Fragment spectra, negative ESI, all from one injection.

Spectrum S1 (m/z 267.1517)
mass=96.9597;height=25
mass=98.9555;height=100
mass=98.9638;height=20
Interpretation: Reads as inorganic or metal-containing ion. (p = 0.80) The spectrum may be mixed. Retention time: 1.0 min. CE 35.

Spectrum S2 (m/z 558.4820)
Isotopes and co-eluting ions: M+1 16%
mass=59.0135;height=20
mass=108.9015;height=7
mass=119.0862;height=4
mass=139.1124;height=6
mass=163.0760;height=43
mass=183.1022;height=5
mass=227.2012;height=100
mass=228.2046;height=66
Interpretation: No confident formula. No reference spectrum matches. Retention time: 1.1 min. CE 35.

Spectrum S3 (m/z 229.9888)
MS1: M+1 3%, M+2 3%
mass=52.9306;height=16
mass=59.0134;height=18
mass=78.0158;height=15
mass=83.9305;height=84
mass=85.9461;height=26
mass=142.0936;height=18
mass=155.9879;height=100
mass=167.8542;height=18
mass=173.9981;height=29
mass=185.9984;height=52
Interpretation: Mass differences fit CO2 to 185.9984, C2H2O3 to 155.9879, C6H10O4 to 83.9305. No confident formula. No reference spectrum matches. Retention time: 1.5 min. CE 35.

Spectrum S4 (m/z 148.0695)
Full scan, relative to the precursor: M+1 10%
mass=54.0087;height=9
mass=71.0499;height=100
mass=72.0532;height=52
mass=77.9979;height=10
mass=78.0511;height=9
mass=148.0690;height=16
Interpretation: Likely formula C6H12O4 ([M-H]-, ion C6H11O4-). What was isolated is the M+1 isotope of that ion. (p = 0.73). Retention time: 1.5 min. CE 35.

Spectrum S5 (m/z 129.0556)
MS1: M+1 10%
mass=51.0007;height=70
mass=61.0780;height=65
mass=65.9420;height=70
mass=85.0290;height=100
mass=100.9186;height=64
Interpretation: Composition C6H9O3-; not identified further. This scan alone may not settle the call. Some main peaks are unassigned, so the spectrum may be mixed. Retention time: 2.1 min. CE 35.

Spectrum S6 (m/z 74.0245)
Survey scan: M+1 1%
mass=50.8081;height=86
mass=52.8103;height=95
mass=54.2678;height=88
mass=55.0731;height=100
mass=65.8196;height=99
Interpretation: Composition C2H4NO2-; not identified further. Possibly formed in the source. Some main peaks are unassigned, so the spectrum may be mixed. Retention time: 2.9 min. CE 35.

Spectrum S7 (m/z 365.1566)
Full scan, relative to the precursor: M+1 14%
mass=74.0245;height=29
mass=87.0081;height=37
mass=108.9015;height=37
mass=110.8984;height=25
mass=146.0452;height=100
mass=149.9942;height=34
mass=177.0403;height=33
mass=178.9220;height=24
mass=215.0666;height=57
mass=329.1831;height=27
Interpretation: No confident formula. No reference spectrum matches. Retention time: 2.9 min. CE 35.

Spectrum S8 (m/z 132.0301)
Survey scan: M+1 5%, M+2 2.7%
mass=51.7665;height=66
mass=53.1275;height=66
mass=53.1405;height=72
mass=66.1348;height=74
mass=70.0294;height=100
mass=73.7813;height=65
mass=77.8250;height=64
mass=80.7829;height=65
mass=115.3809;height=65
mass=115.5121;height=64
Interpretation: Composition C4H6NO4-; not identified further. This scan alone may not settle the call. Some main peaks are unassigned, so the spectrum may be mixed. Retention time: 2.9 min. CE 35.

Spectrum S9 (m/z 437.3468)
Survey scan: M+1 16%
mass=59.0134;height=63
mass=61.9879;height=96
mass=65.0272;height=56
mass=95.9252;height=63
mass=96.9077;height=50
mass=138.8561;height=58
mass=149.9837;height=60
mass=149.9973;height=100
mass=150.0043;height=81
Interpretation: Ion formula probably C26H46NO4-. What was isolated is the M+1 isotope of that ion. Retention time: 3.0 min. CE 35.

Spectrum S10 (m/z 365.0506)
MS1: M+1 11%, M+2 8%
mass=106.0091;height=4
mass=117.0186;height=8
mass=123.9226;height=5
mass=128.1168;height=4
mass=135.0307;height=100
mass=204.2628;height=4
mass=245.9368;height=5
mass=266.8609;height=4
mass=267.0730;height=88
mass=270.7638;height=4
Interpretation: Ion formula probably C10H14N4O9P-. (p = 0.89). Retention time: 3.2 min. CE 35.
Assigned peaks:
- 267.0730: C10H11N4O5- (H3PO4 lost)
- 135.0307: C5H3N4O-
- 117.0186: C4H5O4-

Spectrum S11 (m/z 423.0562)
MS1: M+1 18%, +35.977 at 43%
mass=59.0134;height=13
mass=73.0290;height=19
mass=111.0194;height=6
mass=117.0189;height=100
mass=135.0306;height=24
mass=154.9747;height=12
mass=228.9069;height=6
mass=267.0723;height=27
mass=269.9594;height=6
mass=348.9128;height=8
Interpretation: Tentative formulas, best first: C12H16N4O11P- (57% of fragment height). If right, neutral C12H17N4O11P, [M-H]-. If C12H16N4O11P-: peaks explained: 267.0723 C10H11N4O5-, 154.9747 C2H4O6P-, 135.0306 C5H3N4O-, 117.0189 C4H5O4-, 111.0194 C4H3N2O2-, 73.0290 C3H5O2-, 59.0134 C2H3O2-. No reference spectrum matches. Retention time: 3.2 min. CE 35.

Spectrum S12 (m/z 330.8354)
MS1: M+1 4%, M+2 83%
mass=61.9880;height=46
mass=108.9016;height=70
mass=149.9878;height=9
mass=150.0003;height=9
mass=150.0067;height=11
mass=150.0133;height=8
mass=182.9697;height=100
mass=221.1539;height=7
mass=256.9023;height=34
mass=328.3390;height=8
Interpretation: Reads as inorganic or metal-containing ion. (p = 0.80). Retention time: 3.7 min. CE 35.

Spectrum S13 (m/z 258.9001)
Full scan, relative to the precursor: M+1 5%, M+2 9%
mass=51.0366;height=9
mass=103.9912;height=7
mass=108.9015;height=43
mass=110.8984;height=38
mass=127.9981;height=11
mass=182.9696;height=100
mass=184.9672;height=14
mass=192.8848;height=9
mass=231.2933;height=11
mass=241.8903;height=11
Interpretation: Reads as inorganic or metal-containing ion. (p = 0.80). Retention time: 3.8 min. CE 35.

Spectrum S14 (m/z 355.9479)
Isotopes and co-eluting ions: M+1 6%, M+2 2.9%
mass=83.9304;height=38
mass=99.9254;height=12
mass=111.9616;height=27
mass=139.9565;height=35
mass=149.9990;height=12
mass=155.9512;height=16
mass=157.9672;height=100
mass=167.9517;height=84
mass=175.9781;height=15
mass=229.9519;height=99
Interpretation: Reads as inorganic or metal-containing ion. (p = 0.80). Retention time: 3.9 min. CE 35.

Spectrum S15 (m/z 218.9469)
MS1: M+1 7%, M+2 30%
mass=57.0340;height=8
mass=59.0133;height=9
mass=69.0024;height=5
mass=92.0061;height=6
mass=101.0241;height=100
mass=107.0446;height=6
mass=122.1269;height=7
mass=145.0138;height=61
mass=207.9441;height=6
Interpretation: No confident formula. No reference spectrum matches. Retention time: 3.9 min. CE 35.

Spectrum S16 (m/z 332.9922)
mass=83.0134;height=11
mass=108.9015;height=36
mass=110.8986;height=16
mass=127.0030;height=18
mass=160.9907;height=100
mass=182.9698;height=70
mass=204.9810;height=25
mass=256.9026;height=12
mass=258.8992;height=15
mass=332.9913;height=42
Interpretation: Likely formula C11H10O10S ([M-H]-, ion C11H9O10S-). (p = 0.78) The spectrum may be mixed. Retention time: 3.9 min. CE 35.
Assigned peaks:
- 332.9913: precursor
- 204.9810: C6H5O6S-
- 160.9907: C5H5O4S-
- 127.0030: C5H3O4-
- 83.0134: C4H3O2-

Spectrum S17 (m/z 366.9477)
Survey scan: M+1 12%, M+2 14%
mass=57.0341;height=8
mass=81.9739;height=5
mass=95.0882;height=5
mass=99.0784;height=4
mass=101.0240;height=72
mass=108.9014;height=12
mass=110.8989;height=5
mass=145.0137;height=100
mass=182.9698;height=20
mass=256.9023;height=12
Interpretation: Tentative formulas, best first: C6H9O14P2- (65% of fragment height). If right, neutral C6H10O14P2, [M-H]-. If C6H9O14P2-: assigned ions: 182.9698 C3H4O7P-, 145.0137 C5H5O5-, 101.0240 C4H5O3-, 57.0341 C3H5O-. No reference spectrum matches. Retention time: 4.0 min. CE 35.

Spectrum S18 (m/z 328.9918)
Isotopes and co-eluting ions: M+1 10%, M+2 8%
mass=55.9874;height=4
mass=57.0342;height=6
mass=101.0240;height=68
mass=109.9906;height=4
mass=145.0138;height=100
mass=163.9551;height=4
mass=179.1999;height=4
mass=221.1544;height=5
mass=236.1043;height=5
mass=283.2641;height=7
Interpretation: Tentative formulas, best first: C8H10O12P- (52% of fragment height). If right, neutral C8H11O12P, [M-H]-. If C8H10O12P-: assigned ions: 145.0138 C5H5O5-, 101.0240 C4H5O3-, 57.0342 C3H5O-. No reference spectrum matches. Retention time: 4.0 min. CE 35.

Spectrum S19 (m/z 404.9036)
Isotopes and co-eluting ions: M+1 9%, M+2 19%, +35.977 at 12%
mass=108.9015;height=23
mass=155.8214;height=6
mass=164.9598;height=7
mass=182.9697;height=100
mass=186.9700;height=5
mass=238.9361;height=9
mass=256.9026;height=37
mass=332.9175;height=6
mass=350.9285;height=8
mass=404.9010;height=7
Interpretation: Reads as inorganic or metal-containing ion. (p = 0.80). Retention time: 4.0 min. CE 35.

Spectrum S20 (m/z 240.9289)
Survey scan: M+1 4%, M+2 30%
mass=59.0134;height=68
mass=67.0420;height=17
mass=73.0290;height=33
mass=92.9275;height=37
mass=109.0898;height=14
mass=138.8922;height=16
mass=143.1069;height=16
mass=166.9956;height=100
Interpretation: No confident formula. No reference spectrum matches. Retention time: 4.1 min. CE 35.

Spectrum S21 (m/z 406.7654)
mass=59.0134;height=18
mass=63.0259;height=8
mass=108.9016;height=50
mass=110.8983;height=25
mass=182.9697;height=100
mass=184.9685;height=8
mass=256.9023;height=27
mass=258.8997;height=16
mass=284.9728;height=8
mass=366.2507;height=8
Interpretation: Reads as inorganic or metal-containing ion. (p = 0.80). Retention time: 4.1 min. CE 35.

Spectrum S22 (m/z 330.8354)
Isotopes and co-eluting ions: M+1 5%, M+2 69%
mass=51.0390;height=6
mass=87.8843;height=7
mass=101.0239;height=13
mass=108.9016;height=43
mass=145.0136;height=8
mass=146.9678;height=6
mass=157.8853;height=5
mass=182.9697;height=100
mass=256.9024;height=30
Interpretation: Reads as inorganic or metal-containing ion. (p = 0.80). Retention time: 4.1 min. CE 35.

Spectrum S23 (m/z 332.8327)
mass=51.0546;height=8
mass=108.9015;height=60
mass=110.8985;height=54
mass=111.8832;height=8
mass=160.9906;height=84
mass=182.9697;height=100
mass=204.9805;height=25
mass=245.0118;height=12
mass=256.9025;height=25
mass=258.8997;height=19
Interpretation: Reads as inorganic or metal-containing ion. (p = 0.80) The spectrum may be mixed. Retention time: 4.1 min. CE 35.

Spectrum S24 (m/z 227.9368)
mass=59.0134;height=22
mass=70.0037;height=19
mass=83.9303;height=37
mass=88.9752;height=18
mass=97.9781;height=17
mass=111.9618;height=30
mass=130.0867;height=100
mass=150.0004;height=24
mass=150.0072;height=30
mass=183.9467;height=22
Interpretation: Reads as inorganic or metal-containing ion. (p = 0.80) The spectrum may be mixed. Retention time: 4.2 min. CE 35.

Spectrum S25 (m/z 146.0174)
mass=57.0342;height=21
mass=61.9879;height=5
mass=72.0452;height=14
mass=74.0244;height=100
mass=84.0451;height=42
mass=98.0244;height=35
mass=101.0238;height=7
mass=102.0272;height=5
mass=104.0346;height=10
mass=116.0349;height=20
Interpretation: Ion formula probably C5H5O5-. What was isolated is the M+1 isotope of that ion. The spectrum may be mixed. Retention time: 4.2 min. CE 35.

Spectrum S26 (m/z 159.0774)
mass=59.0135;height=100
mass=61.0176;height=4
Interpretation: Likely formula C6H12N2O3 ([M-H]-, ion C6H11N2O3-). (p = 0.78) The spectrum may be mixed. Retention time: 5.5 min. CE 35.
Assigned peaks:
- 59.0135: C2H3O2-

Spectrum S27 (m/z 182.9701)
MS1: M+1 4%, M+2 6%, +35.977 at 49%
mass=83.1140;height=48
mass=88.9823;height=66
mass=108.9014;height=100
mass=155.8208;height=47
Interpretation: Reads as inorganic or metal-containing ion. (p = 0.65). Retention time: 5.7 min. CE 35.

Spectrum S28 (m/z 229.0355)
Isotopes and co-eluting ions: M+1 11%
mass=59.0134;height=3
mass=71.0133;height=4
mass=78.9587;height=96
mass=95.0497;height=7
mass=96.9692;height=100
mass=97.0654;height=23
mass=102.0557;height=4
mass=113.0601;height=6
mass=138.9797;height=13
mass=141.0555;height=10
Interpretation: Composition C9H9O7-; not identified further. This scan alone may not settle the call. Some main peaks are unassigned, so the spectrum may be mixed. Retention time: 6.0 min. CE 35.

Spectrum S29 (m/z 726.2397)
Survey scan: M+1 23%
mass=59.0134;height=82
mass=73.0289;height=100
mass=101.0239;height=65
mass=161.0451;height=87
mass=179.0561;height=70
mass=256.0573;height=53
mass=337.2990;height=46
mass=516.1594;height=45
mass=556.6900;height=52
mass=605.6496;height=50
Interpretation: Ion formula probably C26H45O23-. What was isolated is the M+1 isotope of that ion. (p = 0.90). Retention time: 7.0 min. CE 35.

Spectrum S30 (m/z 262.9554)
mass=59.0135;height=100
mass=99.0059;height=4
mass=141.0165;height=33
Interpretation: Probably not a sample metabolite as such: salt cluster ion, C4H6O8ClNa2-. (p = 0.97) The spectrum may be mixed. Retention time: 7.3 min. CE 35.

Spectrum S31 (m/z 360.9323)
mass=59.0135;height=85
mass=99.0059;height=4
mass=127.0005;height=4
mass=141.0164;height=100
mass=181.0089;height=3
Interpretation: Tentative formulas, best first: C13H5BrF3O4- (90% of fragment height). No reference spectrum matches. The spectrum may be mixed. Retention time: 7.3 min. CE 35.

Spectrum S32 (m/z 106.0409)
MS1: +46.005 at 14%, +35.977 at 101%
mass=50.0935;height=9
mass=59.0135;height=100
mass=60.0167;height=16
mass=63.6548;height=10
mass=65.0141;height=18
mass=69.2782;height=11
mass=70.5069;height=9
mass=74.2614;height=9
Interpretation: Ion formula probably C5H4N3-. Possibly formed in the source. Some main peaks are unassigned, so the spectrum may be mixed. Retention time: 9.0 min. CE 35.

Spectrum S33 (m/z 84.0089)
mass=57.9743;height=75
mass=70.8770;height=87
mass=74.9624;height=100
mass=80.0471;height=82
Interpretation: Reads as inorganic or metal-containing ion. (p = 0.65). Retention time: 16.5 min. CE 35.

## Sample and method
Organism or sample type: Vibrio cholerae
Instrument: Thermo Fusion Orbitrap
Study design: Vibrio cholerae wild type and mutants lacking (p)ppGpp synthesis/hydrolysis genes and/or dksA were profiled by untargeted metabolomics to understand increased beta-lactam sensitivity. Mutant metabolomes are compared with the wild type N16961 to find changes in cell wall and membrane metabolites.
Strain: N16961 background
Material: bacterial cells
Genotype: wild type
Method: hilic neg
Run details: sample source: Bacterial origin
Study: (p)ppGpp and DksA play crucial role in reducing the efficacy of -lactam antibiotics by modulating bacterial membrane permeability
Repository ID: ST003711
